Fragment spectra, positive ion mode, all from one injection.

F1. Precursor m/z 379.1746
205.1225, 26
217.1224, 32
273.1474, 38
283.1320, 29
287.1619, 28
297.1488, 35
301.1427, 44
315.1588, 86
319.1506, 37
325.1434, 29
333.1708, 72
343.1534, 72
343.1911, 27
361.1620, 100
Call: Neutral losses: H2O to 361.1620. It comes off at 360 s.

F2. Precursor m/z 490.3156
93.0695, 1
110.0958, 57 C7H12N+
111.0990, 4
231.0829, 1
332.2571, 1
416.3145, 14 C26H42NO3+ (loss of C2H2O3)
417.3176, 4
444.3091, 1
454.2940, 2
462.3201, 3 C27H44NO5+ (loss of CO)
463.3223, 1
472.3039, 60 C28H42NO5+ (loss of H2O)
473.3072, 20
490.3143, 100 precursor
Call: Ion formula probably C28H44NO6+. It comes off at 363 s.
Ranked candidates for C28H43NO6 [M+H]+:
  Borrelidin, CC1CC(C)CC(C)C(O)C(C#N)=CC=CCC(C2CCCC2C(=O)O)OC(=O)CC(O)C(C)C1, p=0.18
  something else, p=0.82

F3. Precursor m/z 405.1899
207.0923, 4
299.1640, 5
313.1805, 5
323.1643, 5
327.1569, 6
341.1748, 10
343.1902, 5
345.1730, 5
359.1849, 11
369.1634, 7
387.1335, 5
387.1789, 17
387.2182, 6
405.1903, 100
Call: Composition C22H29O7+; not identified further. It comes off at 363 s.

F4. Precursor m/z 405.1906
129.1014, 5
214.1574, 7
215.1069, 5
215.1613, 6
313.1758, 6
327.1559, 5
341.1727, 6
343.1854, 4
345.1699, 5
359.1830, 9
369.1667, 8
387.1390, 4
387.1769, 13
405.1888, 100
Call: Neutral losses: CH2O2 to 359.1830, CH2O2 + H2O to 341.1727. Fragments with one fitting formula: 129.1014 C6H13N2O+. It comes off at 376 s.

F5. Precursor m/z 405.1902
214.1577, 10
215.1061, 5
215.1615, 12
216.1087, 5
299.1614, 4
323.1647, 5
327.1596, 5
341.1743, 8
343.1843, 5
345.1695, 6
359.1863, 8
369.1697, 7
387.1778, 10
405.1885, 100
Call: Ion C22H29O7+, likely [M+H]+ of C22H28O7; structure open. It comes off at 378 s.

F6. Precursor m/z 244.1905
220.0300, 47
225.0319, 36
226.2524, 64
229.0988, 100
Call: Composition C13H26NO3+; not identified further. A better scan would help confirm this. It comes off at 386 s.

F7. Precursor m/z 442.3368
59.0487, 70 C3H7O+
109.1005, 11 C8H13+
115.0746, 12 C6H11O2+
117.0903, 100 C6H13O2+
121.1010, 19 C9H13+
163.0593, 11 C6H11O5+
175.1320, 30 C9H19O3+
277.1415, 11
378.2108, 16
379.1720, 26
398.1914, 11
399.7303, 12
424.2174, 34
431.9955, 28
Call: Likely PPG (7), CC(O)COC(C)COC(C)COC(C)COC(C)COC(C)COC(C)CO (C21H44O8, [M+NH4]+). Likely class: Organooxygen compounds. It comes off at 391 s.
Ranked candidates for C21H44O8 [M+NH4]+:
  PPG (7), CC(O)COC(C)COC(C)COC(C)COC(C)COC(C)COC(C)CO, p=0.77
  something else, p=0.23

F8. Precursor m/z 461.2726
109.1006, 1
135.0803, 1
149.0960, 1
159.1167, 1
161.0957, 1
187.1116, 1
203.1058, 1
205.1223, 1
217.1225, 1
389.2497, 31 C18H38NaO7+ (loss of C3H4O2)
397.1990, 1
425.1912, 1
443.2060, 2
461.2703, 100 precursor
Call: Ion C21H42NaO9+, likely [M+Na]+ of C21H42O9; structure open. It comes off at 392 s.
Ranked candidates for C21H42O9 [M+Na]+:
  CCCCCCOCCOCCOCCOCCOCCOCCOCCC(=O)O, p=0.45
  something else, p=0.55

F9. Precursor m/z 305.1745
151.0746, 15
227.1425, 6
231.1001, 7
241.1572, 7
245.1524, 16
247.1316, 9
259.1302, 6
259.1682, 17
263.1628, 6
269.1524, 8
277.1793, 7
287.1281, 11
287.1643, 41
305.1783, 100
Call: Neutral losses: CO to 277.1793, 2 H2O to 269.1524, CH2O2 to 259.1682, C2H4O2 to 245.1524. It comes off at 393 s.

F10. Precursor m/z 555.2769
123.1163, 7 C9H15+
126.0214, 100 C2H8NO3S+
259.2411, 18 C19H31+
264.1254, 12 C11H22NO4S+
277.2516, 39 C19H33O+
278.1414, 26 C12H24NO4S+
290.1411, 18 C13H24NO4S+
292.1570, 7 C13H26NO4S+
304.1562, 9 C14H26NO4S+
320.1873, 15 C15H30NO4S+
384.2560, 11
402.2659, 69 C21H40NO4S+
412.2505, 10 C22H38NO4S+
537.3983, 11
Call: Ion C24H47N2O8S2+, likely [M+H]+ of C24H46N2O8S2; structure open. It comes off at 405 s.

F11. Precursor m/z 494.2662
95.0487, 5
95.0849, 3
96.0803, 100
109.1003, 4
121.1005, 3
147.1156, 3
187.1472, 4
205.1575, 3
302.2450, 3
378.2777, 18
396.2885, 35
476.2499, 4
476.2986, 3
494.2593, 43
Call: Neutral losses: H3PO4 to 396.2885. Fragments with one fitting formula: 96.0803 C6H10N+, 95.0487 C6H7O+. It comes off at 411 s.

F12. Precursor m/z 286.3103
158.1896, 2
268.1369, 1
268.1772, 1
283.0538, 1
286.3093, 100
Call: Composition C18H40NO+; not identified further. It comes off at 411 s.

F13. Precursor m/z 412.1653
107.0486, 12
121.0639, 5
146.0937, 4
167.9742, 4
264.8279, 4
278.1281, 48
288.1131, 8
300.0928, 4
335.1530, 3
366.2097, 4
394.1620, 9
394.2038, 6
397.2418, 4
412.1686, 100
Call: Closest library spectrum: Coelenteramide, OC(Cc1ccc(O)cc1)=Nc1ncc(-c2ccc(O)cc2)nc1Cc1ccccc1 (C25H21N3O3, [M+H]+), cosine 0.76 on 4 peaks; too weak to name it. Formula candidates: C25H22N3O3+, score 0.51. Top candidate: [M+H]+ of C25H21N3O3. Under C25H22N3O3+: fragments: 335.1530 C24H19N2+, 278.1281 C17H16N3O+, 121.0639 C8H9O+, 107.0486 C7H7O+. It comes off at 413 s.

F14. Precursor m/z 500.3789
59.0486, 71 C3H7O+
71.0897, 4
101.0957, 4
115.0742, 9 C6H11O2+
117.0903, 100 C6H13O2+
161.9676, 6
175.1317, 26 C9H19O3+
233.1733, 7 C12H25O4+
268.3182, 4
369.6944, 4
440.5113, 4
464.2426, 4
482.2248, 7
500.3745, 96 precursor
Call: Tentatively PPG (8), CC(O)COC(C)COC(C)COC(C)COC(C)COC(C)COC(C)COC(C)CO (C24H50O9, [M+NH4]+). Likely class: Organooxygen compounds. It comes off at 432 s.
Ranked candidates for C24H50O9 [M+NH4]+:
  PPG (8), CC(O)COC(C)COC(C)COC(C)COC(C)COC(C)COC(C)COC(C)CO, p=0.70
  CC(O)COC(C)COC(C)COC(C)COCC(C)OCC(C)OCC(C)OCC(C)O, p=0.06
  something else, p=0.24

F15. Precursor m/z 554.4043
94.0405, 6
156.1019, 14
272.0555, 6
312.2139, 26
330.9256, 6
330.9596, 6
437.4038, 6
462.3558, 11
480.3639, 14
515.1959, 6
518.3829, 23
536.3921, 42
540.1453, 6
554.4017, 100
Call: Ion formula probably C31H56NO7+. It comes off at 433 s.

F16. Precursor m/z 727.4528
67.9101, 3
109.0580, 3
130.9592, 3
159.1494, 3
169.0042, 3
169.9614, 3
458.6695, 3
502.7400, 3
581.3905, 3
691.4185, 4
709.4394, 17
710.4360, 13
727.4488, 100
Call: Ion formula probably C41H63N2O9+. It comes off at 439 s.

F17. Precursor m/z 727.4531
89.8975, 1
152.0558, 1
173.9351, 1
184.0722, 2 C9H12O4+•
212.1628, 1 C12H22NO2+
384.2501, 1
402.7198, 1
603.0655, 1
691.4302, 3 C41H59N2O7+ (loss of 2 H2O)
692.4174, 1
709.4398, 13 C41H61N2O8+ (loss of H2O)
710.4424, 6
716.6266, 1
727.4498, 100 precursor
Call: Ion C41H63N2O9+, likely [M+H]+ of C41H62N2O9; structure open. It comes off at 451 s.

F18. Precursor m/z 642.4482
98.0961, 10 C6H12N+
150.1276, 9 C10H16N+
162.1273, 8 C11H16N+
164.1425, 29 C11H18N+
166.1220, 56 C10H16NO+
168.1371, 11 C10H18NO+
182.1542, 9
272.1994, 28 C18H26NO+
290.2108, 26 C18H28NO2+
318.2058, 9 C19H28NO3+
459.3190, 7 C27H43N2O4+
606.4242, 31 C37H56N3O4+ (loss of 2 H2O)
624.4346, 100 C37H58N3O5+ (loss of H2O)
642.4455, 72 precursor
Call: Ion formula probably C37H60N3O6+. It comes off at 456 s.

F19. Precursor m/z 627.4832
81.0694, 72 C6H9+
95.0850, 99 C7H11+
105.0694, 64 C8H9+
109.1006, 67 C8H13+
121.1007, 100 C9H13+
123.1164, 53 C9H15+
133.1006, 61 C10H13+
135.1161, 99 C10H15+
145.1006, 55 C11H13+
147.1164, 54 C11H15+
149.1320, 78 C11H17+
151.0748, 50 C9H11O2+
369.3503, 81
519.4167, 64
Call: Ion C36H67O8+, likely [M+H]+ of C36H66O8; structure open. It comes off at 459 s.

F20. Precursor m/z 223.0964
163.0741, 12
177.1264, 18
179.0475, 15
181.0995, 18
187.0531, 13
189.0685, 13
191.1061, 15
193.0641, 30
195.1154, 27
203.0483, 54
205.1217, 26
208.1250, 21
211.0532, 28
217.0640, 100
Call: Composition C12H15O4+; not identified further. A better scan would help confirm this. It comes off at 466 s.

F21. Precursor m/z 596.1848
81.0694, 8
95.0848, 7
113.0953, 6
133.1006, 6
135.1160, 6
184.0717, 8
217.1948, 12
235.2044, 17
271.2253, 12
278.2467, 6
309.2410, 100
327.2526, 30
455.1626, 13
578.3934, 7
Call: Neutral losses: C2H8NO4P to 455.1626. Fragments with one fitting formula: 135.1160 C10H15+, 133.1006 C10H13+, 113.0953 C7H13O+, 95.0848 C7H11+, 81.0694 C6H9+. It comes off at 473 s.

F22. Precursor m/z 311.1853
153.0543, 1
181.0489, 3
209.1166, 55 C12H17O3+
237.1114, 100 C13H17O4+ (loss of C4H10O)
255.1218, 16 C13H19O5+ (loss of C4H8)
293.1746, 3
311.1878, 1
Call: Ion C17H27O5+, likely [M+H]+ of C17H26O5; structure open. It comes off at 485 s.

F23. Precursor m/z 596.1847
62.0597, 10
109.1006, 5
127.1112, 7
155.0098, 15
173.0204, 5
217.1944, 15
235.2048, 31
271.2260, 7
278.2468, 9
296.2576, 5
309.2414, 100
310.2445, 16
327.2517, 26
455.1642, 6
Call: Fragments with one fitting formula: 127.1112 C8H15O+, 109.1006 C8H13+, 62.0597 C2H8NO+. It comes off at 485 s.

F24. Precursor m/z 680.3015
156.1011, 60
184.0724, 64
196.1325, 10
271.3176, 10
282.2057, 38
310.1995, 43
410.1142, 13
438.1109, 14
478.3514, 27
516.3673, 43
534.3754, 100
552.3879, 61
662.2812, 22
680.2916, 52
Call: Fragments with one fitting formula: 156.1011 C8H14NO2+. It comes off at 516 s.

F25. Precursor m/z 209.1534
85.0277, 3 C4H5O2+
135.0795, 2 C9H11O+ (loss of C4H10O)
135.1160, 2 C10H15+ (loss of C3H6O2)
149.0952, 2 C10H13O+ (loss of C3H8O)
149.1310, 2 C11H17+ (loss of C2H4O2)
153.0532, 2
153.0904, 3 C9H13O2+ (loss of C4H8)
163.1105, 3 C11H15O+ (loss of C2H6O)
167.0843, 2
181.1003, 5
191.1046, 3
191.1414, 4 C13H19O+ (loss of H2O)
194.1074, 4
209.1524, 100 precursor
Call: Ion C13H21O2+, likely [M+H]+ of C13H20O2; structure open. It comes off at 519 s.

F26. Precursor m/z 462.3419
86.0957, 1
104.1063, 34 C5H14NO+
121.1001, 1
132.1013, 11 C6H14NO2+
252.1447, 1
285.2404, 1
462.3403, 100 precursor
Call: Tentatively LDGCC 14:0, CCCCCCCCCCCCCC(=O)OCC(O)COC(OCC[N+](C)(C)C)C(=O)[O-] or a related isomer (C24H47NO7, [M+H]+). It comes off at 522 s.
Ranked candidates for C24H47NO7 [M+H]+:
  LDGCC 14:0, CCCCCCCCCCCCCC(=O)OCC(O)COC(OCC[N+](C)(C)C)C(=O)[O-], p=0.63
  something else, p=0.37

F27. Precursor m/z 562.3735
73.0278, 1
86.0958, 3
104.1063, 100 C5H14NO+
105.1093, 1
132.1012, 36 C6H14NO2+
178.1066, 10 C7H16NO4+
252.1424, 2
562.3708, 78 precursor
Call: Tentatively LDGCC 22:6, CCC=CCC=CCC=CCC=CCC=CCC=CCCC(=O)OCC(O)COC(OCC[N+](C)(C)C)C(=O)[O-] or a related isomer (C32H51NO7, [M+H]+). It comes off at 532 s.
Ranked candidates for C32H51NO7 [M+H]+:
  LDGCC 22:6, CCC=CCC=CCC=CCC=CCC=CCC=CCCC(=O)OCC(O)COC(OCC[N+](C)(C)C)C(=O)[O-], p=0.66
  CCC=CCC=CCC=CCC=CCC=CCC=CCCC(=O)OC(CO)COC(OCC[N+](C)(C)C)C(=O)[O-] (in silico), p=0.03
  something else, p=0.31

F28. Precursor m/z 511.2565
71.0850, 33 C5H11+
73.0279, 37 C3H5O2+
85.0278, 32 C4H5O2+
95.0849, 63 C7H11+
109.0278, 68 C6H5O2+
109.1005, 41 C8H13+
111.0434, 76 C6H7O2+
123.1162, 32 C9H15+
127.0383, 72 C6H7O3+
132.9948, 35 C4H5O3S+
151.0053, 40 C4H7O4S+
191.0000, 94 C6H7O5S+
211.2048, 100 C14H27O+
285.2413, 96 C17H33O3+
Call: A weak lead: SQMG 14:0, C23H44O11S, [M+H-H2O]+. It comes off at 533 s.

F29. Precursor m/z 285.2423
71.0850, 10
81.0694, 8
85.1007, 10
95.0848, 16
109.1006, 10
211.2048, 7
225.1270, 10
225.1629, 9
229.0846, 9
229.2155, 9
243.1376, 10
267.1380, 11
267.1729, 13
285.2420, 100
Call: Composition C17H33O3+; not identified further. It comes off at 540 s.

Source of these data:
Source given for the study: environmental samples
Mass spectrometer: LTQ Orbitrap Elite
Material: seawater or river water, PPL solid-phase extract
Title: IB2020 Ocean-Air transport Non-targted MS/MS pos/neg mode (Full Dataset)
